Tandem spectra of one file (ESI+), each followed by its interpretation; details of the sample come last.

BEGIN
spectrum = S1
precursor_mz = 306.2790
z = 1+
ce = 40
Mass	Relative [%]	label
52.945	1
55.055	5	C4H7+
56.966	1
57.071	1	C4H9+
67.055	8	C5H7+
69.071	6	C5H9+
79.055	2	C6H7+
81.070	6	C6H9+
83.086	2	C6H11+
85.053	1
90.977	1
91.055	1	C7H7+
93.070	2	C7H9+
95.086	5	C7H11+
97.101	1	C7H13+
98.061	9	C5H8NO+
105.070	1	C8H9+
107.086	1	C8H11+
109.101	2	C8H13+
112.076	1	C6H10NO+
119.085	1	C9H11+
121.102	1	C9H13+
123.117	1	C9H15+
154.123	1	C9H16NO+
180.140	1
196.944	1
208.169	1
214.068	1
214.092	9
222.187	1
276.216	1
289.252	1
293.141	1
300.942	1
300.983	2
306.279	100	C20H36NO+ (precursor)
END
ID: C20H36NO+; most likely C20H35NO as [M+H]+. No structure assigned. Estimated probability 0.71. It comes off at 476 s.
Ranked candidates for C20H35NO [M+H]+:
  2-[(8Z,11Z)-heptadeca-8,11-dienyl]-4,5-dihydro-1,3-oxazole, CCCCCC=CCC=CCCCCCCCC1=NCCO1, p=0.30
  none of these, p=0.70

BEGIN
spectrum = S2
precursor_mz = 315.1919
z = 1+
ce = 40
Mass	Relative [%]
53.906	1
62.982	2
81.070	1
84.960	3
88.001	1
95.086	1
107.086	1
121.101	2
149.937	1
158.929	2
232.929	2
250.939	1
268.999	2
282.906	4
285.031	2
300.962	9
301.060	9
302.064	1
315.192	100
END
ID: By mass alone: 121.101 C9H13+, 107.086 C8H11+, 95.086 C7H11+, 81.070 C6H9+. It comes off at 477 s.

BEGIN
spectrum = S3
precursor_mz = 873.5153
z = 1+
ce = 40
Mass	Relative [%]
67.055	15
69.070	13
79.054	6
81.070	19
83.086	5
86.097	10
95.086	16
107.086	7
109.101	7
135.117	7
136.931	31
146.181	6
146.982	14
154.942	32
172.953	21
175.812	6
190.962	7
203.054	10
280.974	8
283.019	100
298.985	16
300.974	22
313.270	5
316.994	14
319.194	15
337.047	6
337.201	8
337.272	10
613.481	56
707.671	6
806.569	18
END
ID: By mass alone: 109.101 C8H13+, 107.086 C8H11+, 95.086 C7H11+, 86.097 C5H12N+, 83.086 C6H11+, 81.070 C6H9+, 79.054 C6H7+, 69.070 C5H9+, 67.055 C5H7+. It comes off at 477 s.

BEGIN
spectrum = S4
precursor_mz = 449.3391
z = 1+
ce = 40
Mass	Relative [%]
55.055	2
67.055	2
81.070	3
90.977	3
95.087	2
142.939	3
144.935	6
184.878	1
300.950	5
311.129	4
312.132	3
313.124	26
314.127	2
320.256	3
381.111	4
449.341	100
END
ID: Composition C29H46NaO2+; not identified further. Another ion of the same compound would help confirm this. It comes off at 477 s.

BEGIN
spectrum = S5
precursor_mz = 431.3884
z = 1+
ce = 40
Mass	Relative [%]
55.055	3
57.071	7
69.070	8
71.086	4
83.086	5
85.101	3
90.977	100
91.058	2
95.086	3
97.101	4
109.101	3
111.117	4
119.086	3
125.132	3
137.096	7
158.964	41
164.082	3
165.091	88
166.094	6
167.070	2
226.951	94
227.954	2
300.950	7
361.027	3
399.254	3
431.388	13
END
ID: Composition C29H51O2+; not identified further. Some main peaks are unassigned, so the spectrum may be mixed. The spectrum may be mixed. It comes off at 478 s.

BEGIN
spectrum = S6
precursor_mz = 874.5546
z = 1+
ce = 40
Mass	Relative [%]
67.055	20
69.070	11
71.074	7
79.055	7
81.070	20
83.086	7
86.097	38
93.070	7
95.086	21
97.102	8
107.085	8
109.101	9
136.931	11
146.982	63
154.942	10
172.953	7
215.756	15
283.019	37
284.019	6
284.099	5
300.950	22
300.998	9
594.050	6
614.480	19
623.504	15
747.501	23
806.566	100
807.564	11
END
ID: By mass alone: 109.101 C8H13+, 107.085 C8H11+, 97.102 C7H13+, 95.086 C7H11+, 93.070 C7H9+, 86.097 C5H12N+, 83.086 C6H11+, 81.070 C6H9+, 79.055 C6H7+, 69.070 C5H9+, 67.055 C5H7+. It comes off at 478 s.

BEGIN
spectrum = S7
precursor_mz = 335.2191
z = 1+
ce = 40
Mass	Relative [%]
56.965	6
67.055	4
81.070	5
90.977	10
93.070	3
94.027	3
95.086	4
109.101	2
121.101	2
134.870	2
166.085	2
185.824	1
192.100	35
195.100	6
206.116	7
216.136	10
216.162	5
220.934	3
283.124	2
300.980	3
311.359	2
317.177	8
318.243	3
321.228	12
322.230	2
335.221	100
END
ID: Best ion formula, uncertain: C18H32NaO4+. This spectrum alone may not be enough to confirm it. It comes off at 478 s.

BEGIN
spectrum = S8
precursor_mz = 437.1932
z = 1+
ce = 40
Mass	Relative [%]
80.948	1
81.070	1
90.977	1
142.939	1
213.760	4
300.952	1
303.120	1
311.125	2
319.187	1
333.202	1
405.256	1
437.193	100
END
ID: Best ion formula, uncertain: C24H30NaO6+. It comes off at 479 s.

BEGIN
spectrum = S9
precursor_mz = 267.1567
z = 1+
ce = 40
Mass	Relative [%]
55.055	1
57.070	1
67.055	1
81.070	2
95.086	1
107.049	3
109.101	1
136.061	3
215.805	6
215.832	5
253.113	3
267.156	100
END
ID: By mass alone: 109.101 C8H13+, 95.086 C7H11+, 81.070 C6H9+, 67.055 C5H7+, 57.070 C4H9+, 55.055 C4H7+. It comes off at 479 s.

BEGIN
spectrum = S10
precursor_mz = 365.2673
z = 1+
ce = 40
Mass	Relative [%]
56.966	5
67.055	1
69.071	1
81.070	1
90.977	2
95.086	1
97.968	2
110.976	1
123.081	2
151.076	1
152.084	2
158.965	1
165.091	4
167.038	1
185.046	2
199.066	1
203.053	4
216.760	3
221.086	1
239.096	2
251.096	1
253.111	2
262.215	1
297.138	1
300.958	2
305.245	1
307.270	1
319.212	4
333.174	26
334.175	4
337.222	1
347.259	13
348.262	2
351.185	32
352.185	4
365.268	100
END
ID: Best ion formula, uncertain: C22H37O4+. This spectrum alone may not be enough to confirm it. The spectrum may be mixed. It comes off at 479 s.

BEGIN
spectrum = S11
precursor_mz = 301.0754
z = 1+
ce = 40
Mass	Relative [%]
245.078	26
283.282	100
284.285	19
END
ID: Best ion formula, uncertain: C18H15NaOP+. Another ion of the same compound would help confirm this. The spectrum may be mixed. It comes off at 479 s.

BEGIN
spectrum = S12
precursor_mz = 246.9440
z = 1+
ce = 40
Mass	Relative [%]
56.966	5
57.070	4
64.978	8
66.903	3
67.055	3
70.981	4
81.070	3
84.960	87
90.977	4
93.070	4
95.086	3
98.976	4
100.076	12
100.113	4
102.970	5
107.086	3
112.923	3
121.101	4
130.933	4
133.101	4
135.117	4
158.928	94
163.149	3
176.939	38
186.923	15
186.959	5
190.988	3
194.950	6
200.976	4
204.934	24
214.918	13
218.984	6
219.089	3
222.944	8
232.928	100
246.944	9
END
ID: Likely inorganic or metal-containing ion. Estimated probability 0.80. It comes off at 479 s.

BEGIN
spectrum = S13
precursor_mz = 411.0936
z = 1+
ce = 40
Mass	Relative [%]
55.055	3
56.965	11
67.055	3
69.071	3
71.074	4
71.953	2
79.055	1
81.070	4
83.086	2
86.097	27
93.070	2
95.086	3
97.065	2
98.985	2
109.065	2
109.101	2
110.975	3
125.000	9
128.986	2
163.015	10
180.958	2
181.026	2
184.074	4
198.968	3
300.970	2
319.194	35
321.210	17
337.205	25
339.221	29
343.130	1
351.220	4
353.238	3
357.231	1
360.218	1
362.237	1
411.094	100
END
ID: By mass alone: 109.101 C8H13+, 95.086 C7H11+, 86.097 C5H12N+, 83.086 C6H11+, 81.070 C6H9+, 69.071 C5H9+, 67.055 C5H7+, 55.055 C4H7+. The spectrum may be mixed. It comes off at 479 s.

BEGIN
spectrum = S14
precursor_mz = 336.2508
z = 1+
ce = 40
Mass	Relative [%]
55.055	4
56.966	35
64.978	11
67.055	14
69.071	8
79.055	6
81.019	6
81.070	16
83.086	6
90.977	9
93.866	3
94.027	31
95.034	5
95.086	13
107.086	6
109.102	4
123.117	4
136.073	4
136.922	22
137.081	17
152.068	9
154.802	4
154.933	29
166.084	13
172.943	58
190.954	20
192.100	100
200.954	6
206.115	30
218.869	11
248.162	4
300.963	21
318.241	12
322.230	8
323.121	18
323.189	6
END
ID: By mass alone: 137.081 C5H13O4+, 107.086 C8H11+, 95.086 C7H11+, 83.086 C6H11+, 81.070 C6H9+, 79.055 C6H7+, 69.071 C5H9+, 67.055 C5H7+. The spectrum may be mixed. It comes off at 479 s.

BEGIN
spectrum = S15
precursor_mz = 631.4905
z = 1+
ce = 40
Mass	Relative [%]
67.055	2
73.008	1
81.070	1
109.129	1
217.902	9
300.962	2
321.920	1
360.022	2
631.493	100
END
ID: By mass alone: 81.070 C6H9+, 67.055 C5H7+. It comes off at 479 s.

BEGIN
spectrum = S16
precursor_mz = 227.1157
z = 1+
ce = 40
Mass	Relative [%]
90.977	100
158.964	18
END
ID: Composition C12H16N2NaO+; not identified further. Another ion of the same compound would help confirm this. Some main peaks are unassigned, so the spectrum may be mixed. The spectrum may be mixed. It comes off at 479 s.

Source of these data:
Source: Triticum aestivum
Acquired on: Thermo Q Exactive HF-X Orbitrap
Extract: 80% methanol
Strain: Zhoumai 22
Method: positive polarity, C18
Material: grain
Sample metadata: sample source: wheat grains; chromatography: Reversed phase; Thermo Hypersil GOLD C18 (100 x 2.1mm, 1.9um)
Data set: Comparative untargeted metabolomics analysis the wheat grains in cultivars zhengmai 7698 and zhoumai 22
